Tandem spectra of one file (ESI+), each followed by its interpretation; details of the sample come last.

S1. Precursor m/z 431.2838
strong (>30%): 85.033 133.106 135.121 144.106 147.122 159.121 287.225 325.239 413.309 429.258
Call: No confident match or formula. Elutes at 5.5 min.

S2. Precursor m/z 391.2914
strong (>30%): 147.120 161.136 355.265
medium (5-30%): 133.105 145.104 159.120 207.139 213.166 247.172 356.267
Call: No confident match or formula. Elutes at 5.4 min.

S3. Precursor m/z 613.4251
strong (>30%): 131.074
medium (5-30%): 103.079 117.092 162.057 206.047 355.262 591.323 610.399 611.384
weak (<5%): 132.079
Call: Ion formula probably C30H61O12+. This scan alone may not settle the call. Much of the strong signal is not assigned to this ion. Elutes at 5.9 min.

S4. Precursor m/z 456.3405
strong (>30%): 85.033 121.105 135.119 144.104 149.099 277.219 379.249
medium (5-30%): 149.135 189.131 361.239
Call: Small ions: 149.135 C11H17+, 135.119 C10H15+. Elutes at 5.7 min.

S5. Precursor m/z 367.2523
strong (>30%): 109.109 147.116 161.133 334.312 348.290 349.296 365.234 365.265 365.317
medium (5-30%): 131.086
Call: Small ions: 161.133 C12H17+, 131.086 C10H11+. Elutes at 5.7 min.

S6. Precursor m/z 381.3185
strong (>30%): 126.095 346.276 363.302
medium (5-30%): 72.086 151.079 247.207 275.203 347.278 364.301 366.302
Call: Unassigned. Elutes at 5.5 min.

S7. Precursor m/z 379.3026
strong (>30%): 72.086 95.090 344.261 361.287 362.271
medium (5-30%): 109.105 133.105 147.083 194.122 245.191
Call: No annotation. Elutes at 5.0 min.

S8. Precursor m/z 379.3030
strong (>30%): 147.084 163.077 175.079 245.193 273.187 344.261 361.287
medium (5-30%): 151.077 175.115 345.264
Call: No annotation. Elutes at 5.1 min.

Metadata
Organism: Mus musculus
MS platform: impact
Study design: Fecal metabolomics of mice infected with Trypanosoma cruzi (Chagas disease model) compared with uninfected mice. Feces were collected repeatedly from before infection up to 90 days post-infection.
Sample metadata: method: LC-MS C18 positive ESI, maXis Impact; time: day 17 post-infection; material: feces; treatment: uninfected control; infection phase: post; extract: 50% methanol; latitude and longitude as deposited: 32.84 N, 117.26 W; health: healthy
